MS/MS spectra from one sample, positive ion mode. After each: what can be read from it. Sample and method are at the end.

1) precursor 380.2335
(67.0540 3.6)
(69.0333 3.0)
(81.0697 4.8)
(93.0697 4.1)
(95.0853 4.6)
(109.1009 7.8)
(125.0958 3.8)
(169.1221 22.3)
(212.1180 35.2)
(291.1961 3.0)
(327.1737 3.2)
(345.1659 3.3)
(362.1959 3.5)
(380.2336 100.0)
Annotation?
Low-mass fragments fit 169.1221 C10H17O2+, 125.0958 C8H13O+, 109.1009 C8H13+, 95.0853 C7H11+, 93.0697 C7H9+, 81.0697 C6H9+, 69.0333 C4H5O+, 67.0540 C5H7+. Ranked ion formulas (unconfirmed): C23H30N3O2+ (score 0.43, explains 76%). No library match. RT 8.0 min.

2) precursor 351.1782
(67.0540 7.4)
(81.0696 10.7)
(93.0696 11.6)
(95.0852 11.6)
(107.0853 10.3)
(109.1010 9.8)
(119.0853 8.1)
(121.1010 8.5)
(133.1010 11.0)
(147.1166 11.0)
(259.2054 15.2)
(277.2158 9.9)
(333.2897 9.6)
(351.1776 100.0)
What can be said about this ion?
Best ion formula, uncertain: C17H28NaO6+. This spectrum alone may not be enough to confirm it. RT 8.0 min.
Peak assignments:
  67.0540: C5H7+
  81.0696: C6H9+
  93.0696: C7H9+
  95.0852: C7H11+
  107.0853: C8H11+
  109.1010: C8H13+
  119.0853: C9H11+
  121.1010: C9H13+
  133.1010: C10H13+
  147.1166: C11H15+
  351.1776: precursor

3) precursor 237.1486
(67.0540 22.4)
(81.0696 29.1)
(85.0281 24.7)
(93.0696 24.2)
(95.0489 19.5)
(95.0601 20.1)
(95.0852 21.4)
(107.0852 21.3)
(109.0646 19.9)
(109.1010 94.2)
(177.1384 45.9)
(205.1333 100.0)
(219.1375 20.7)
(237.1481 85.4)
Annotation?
Ion formula C14H21O3+; adduct and structure open. RT 8.0 min.
Peak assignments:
  67.0540: C5H7+
  81.0696: C6H9+
  85.0281: C4H5O2+
  93.0696: C7H9+
  95.0489: C6H7O+
  95.0852: C7H11+
  107.0852: C8H11+
  109.0646: C7H9O+
  109.1010: C8H13+
  219.1375: C14H19O2+ loss of H2O
  237.1481: precursor

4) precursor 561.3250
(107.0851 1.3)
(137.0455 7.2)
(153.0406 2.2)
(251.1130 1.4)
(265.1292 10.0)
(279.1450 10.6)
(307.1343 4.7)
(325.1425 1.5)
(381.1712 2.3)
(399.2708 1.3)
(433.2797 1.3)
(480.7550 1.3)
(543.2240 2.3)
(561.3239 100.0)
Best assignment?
Precursor loses C6H10O5 to 399.2708. Low-mass fragments fit 137.0455 C5H5N4O+, 107.0851 C8H11+. No confident formula. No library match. RT 8.1 min.

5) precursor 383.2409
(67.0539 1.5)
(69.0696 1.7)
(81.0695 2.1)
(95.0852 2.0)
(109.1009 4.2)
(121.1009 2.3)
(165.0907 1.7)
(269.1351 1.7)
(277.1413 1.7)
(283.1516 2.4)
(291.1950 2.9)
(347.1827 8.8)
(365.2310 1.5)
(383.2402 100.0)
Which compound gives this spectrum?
Low-mass fragments fit 165.0907 C10H13O2+, 121.1009 C9H13+, 109.1009 C8H13+, 95.0852 C7H11+, 81.0695 C6H9+, 69.0696 C5H9+, 67.0539 C5H7+. No confident formula. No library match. RT 8.1 min.

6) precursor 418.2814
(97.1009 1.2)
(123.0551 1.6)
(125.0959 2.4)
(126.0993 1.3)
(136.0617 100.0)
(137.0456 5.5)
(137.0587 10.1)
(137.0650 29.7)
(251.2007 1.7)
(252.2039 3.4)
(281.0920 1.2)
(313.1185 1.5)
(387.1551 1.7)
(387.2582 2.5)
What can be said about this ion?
C22H36N5O3+; most likely C22H35N5O3 as [M+H]+. No structure assigned. RT 8.1 min.
Peak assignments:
  136.0617: C5H6N5+
  137.0456: C5H5N4O+
  137.0587: C8H9O2+

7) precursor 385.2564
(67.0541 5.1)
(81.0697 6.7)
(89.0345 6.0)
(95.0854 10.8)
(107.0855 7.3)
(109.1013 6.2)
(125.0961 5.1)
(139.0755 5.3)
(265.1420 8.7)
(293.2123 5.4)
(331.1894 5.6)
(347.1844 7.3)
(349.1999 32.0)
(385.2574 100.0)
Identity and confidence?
Best ion formula, uncertain: C21H37O6+. RT 8.2 min.
Peak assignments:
  67.0541: C5H7+
  81.0697: C6H9+
  95.0854: C7H11+
  107.0855: C8H11+
  109.1013: C8H13+
  125.0961: C8H13O+
  139.0755: C8H11O2+
  385.2574: precursor

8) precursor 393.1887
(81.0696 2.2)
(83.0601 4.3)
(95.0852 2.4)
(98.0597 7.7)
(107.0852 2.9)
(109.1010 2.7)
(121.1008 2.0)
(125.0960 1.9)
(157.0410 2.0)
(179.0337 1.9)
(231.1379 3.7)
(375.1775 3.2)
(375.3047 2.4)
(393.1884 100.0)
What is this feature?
Precursor loses H2O to 375.1775. Low-mass fragments fit 125.0960 C8H13O+, 121.1008 C9H13+, 109.1010 C8H13+, 107.0852 C8H11+, 98.0597 C5H8NO+, 95.0852 C7H11+, 83.0601 C4H7N2+, 81.0696 C6H9+. Ranked ion formulas (unconfirmed): C17H25N6O5+ (score 0.22, explains 91%). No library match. RT 8.2 min.

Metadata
MS platform: Orbitrap Fusion Lumos
Study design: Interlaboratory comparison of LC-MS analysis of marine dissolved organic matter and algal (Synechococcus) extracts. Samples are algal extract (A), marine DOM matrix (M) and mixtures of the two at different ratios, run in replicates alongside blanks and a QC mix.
Sample metadata: material: algal extract; method: positive mode, MS2, Orbitrap Fusion Lumos
Dataset: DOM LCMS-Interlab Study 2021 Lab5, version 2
